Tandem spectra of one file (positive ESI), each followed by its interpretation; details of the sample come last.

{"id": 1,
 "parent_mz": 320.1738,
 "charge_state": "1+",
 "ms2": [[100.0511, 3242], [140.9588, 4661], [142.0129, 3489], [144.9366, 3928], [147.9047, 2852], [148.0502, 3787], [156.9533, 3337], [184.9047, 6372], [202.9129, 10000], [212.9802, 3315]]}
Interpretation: Small ions: 100.0511 C3H6N3O+. RT = 10.1 min

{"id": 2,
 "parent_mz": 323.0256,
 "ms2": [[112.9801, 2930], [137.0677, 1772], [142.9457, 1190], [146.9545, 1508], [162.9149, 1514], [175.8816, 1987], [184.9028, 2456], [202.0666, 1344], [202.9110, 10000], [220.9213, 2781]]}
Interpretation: Likely inorganic or metal-containing ion. RT = 8.1 min

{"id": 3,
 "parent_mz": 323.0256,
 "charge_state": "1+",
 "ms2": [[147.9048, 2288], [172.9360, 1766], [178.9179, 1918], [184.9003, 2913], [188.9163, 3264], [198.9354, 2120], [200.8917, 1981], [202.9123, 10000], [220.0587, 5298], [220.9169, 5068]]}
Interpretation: Likely inorganic or metal-containing ion. RT = 8.2 min

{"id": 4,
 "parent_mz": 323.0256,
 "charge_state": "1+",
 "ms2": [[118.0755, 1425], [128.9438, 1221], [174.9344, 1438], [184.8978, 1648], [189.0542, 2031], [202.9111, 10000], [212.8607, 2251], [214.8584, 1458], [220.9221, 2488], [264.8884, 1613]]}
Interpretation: Likely inorganic or metal-containing ion. RT = 9.7 min

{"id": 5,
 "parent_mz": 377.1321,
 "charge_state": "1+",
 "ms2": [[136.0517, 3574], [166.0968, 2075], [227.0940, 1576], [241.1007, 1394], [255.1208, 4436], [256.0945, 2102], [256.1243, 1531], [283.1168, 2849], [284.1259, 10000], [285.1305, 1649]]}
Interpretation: Unassigned. RT = 11.8 min

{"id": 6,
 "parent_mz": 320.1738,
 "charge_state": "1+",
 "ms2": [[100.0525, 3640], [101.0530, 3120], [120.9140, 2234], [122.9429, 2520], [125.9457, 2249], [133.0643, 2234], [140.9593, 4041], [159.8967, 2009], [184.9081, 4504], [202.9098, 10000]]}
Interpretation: Not annotated. RT = 10.7 min

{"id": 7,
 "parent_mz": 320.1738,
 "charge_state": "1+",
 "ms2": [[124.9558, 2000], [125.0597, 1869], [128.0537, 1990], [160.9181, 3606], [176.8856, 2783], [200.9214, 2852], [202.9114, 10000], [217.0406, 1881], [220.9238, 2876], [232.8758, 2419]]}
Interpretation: Unknown. RT = 11.7 min

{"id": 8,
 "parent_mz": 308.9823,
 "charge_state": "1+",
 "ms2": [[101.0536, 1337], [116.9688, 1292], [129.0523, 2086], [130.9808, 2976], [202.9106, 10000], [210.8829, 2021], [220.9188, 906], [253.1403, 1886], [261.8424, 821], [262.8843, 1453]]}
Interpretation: Likely inorganic or metal-containing ion. RT = 10.2 min

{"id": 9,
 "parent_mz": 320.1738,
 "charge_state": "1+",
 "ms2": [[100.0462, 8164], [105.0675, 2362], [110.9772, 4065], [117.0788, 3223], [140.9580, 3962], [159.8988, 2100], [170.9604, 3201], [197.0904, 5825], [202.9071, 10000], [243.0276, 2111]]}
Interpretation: No annotation. RT = 11.0 min

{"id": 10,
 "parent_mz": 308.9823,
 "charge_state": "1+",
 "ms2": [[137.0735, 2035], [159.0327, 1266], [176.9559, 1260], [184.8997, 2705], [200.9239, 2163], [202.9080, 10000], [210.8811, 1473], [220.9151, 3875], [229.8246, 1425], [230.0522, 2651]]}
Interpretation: Likely inorganic or metal-containing ion. RT = 10.6 min

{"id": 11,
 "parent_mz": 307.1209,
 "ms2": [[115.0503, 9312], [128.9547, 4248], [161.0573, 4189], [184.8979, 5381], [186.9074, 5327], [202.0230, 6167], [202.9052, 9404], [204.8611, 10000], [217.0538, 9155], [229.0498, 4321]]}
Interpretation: Small ions: 115.0503 C4H7N2O2+. RT = 10.2 min

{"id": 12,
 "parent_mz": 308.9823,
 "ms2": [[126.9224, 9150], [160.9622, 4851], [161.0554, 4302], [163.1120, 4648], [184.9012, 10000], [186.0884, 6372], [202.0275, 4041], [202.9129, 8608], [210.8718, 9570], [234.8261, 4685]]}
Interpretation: Likely inorganic or metal-containing ion. RT = 10.8 min

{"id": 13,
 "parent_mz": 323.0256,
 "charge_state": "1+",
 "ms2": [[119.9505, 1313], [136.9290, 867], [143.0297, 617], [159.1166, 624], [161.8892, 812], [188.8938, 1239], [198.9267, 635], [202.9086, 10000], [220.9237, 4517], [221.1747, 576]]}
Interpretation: Likely inorganic or metal-containing ion. RT = 8.3 min

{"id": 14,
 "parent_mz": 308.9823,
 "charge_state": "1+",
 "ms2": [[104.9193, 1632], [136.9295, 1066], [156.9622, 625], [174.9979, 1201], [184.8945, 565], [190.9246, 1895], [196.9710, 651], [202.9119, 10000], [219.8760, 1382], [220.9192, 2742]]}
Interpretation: Likely inorganic or metal-containing ion. RT = 8.5 min

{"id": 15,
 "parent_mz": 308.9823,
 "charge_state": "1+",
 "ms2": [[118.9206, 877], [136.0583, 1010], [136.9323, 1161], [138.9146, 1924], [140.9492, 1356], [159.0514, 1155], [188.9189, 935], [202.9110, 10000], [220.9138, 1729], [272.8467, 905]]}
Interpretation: Likely inorganic or metal-containing ion. RT = 8.9 min

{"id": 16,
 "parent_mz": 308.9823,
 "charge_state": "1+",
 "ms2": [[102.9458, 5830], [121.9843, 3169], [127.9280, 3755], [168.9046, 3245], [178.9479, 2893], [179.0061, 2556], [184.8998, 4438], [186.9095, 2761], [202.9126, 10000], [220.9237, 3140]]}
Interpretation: Likely inorganic or metal-containing ion. RT = 8.8 min

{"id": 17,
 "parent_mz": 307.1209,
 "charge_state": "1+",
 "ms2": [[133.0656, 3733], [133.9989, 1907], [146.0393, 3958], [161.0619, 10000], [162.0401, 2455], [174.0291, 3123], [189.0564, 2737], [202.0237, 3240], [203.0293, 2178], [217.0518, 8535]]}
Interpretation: Neutral losses: C6H10O4 to 161.0619. RT = 12.0 min

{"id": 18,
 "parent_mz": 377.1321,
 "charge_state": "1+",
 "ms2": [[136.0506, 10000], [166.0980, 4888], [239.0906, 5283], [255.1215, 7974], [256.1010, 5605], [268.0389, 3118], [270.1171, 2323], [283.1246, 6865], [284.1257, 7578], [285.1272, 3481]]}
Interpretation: Small ions: 166.0980 C8H12N3O+, 136.0506 C6H6N3O+. RT = 11.7 min

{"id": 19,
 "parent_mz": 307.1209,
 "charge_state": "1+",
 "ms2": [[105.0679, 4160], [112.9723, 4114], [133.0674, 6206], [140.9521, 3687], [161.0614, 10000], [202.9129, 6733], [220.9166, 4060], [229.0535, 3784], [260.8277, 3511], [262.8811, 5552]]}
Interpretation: Neutral losses: C6H10O4 to 161.0614. RT = 11.3 min

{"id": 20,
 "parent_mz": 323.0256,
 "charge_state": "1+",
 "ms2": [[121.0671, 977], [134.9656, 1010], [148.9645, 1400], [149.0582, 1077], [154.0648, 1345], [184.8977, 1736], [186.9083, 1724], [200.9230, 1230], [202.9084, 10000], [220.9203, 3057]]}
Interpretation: Likely inorganic or metal-containing ion. RT = 9.2 min

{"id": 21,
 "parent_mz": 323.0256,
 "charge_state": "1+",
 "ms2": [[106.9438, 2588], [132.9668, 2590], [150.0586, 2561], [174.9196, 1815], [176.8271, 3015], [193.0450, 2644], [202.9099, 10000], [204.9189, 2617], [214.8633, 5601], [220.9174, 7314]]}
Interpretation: Likely inorganic or metal-containing ion. RT = 10.0 min

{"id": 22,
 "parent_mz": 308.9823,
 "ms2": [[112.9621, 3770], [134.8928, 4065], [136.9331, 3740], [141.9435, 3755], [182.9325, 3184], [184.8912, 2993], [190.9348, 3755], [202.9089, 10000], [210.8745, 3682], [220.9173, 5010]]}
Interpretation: Likely inorganic or metal-containing ion. RT = 9.8 min

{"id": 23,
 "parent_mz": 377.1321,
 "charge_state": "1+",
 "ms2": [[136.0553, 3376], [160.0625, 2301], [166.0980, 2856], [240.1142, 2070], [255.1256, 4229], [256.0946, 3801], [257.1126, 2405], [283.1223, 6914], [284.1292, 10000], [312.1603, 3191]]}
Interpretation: Small ions: 166.0980 C8H12N3O+, 160.0625 C7H6N5+. RT = 12.0 min

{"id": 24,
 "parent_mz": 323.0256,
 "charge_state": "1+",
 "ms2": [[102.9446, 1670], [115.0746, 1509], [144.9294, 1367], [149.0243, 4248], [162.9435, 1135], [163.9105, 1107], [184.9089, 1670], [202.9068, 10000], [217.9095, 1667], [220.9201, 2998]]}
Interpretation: Likely inorganic or metal-containing ion. RT = 9.9 min

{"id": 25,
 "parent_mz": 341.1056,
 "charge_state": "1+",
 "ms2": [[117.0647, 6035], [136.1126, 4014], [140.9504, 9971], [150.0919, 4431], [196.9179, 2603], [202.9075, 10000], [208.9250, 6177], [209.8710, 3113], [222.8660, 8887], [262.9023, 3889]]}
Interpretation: Small ions: 150.0919 C9H12NO+, 136.1126 C9H14N+. RT = 11.9 min

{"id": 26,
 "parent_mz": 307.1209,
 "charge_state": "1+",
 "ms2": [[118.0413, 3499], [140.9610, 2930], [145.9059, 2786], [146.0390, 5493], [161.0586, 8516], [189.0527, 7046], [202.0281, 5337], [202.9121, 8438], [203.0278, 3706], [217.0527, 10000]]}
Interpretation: No annotation. RT = 11.9 min

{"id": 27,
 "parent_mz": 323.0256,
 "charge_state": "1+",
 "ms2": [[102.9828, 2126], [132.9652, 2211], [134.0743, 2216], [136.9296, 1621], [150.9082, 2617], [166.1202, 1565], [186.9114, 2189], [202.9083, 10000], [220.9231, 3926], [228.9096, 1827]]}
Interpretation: Likely inorganic or metal-containing ion. RT = 8.8 min

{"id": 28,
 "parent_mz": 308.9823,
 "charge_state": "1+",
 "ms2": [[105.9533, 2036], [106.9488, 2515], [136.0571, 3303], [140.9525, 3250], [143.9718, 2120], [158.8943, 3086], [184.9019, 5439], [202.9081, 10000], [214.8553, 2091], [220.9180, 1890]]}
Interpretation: Likely inorganic or metal-containing ion. RT = 8.1 min

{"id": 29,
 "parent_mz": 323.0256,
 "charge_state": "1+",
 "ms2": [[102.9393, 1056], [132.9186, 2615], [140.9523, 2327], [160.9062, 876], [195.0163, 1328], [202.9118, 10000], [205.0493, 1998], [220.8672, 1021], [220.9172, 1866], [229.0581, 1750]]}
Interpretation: Likely inorganic or metal-containing ion. RT = 10.6 min

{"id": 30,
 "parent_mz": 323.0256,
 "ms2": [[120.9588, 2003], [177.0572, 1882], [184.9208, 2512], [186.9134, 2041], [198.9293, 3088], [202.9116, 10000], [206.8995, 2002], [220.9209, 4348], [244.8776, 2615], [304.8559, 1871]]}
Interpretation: Likely inorganic or metal-containing ion. RT = 8.7 min

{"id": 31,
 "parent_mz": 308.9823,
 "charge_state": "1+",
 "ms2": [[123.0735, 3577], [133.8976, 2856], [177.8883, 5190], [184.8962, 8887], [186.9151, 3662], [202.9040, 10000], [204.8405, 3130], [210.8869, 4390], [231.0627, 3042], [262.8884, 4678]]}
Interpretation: Likely inorganic or metal-containing ion. RT = 8.6 min

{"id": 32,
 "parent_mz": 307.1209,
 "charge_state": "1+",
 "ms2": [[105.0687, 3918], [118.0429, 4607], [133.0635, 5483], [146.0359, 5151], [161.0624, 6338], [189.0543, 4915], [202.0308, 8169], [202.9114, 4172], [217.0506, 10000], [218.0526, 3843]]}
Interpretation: Neutral losses: C6H10O4 to 161.0624. RT = 12.2 min

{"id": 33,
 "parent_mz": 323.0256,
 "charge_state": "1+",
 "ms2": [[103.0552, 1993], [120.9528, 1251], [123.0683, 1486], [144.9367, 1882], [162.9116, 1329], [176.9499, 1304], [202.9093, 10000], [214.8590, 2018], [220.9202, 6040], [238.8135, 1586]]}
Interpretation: Likely inorganic or metal-containing ion. RT = 8.6 min

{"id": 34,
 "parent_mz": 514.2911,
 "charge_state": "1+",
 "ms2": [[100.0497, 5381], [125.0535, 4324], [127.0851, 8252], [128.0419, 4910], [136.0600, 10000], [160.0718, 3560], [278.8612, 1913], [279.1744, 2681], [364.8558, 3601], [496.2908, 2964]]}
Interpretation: No confident match or formula. RT = 10.2 min

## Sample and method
Listed for the study as a whole: Human, Rat, Mouse, Monkey
MS platform: 6530 QTOF/MS
Time: 4 h
Material: liver microsomes
Data set: sildenafil citrate in vitro metabolism data at human, rat, mouse, monkey, dog microsome
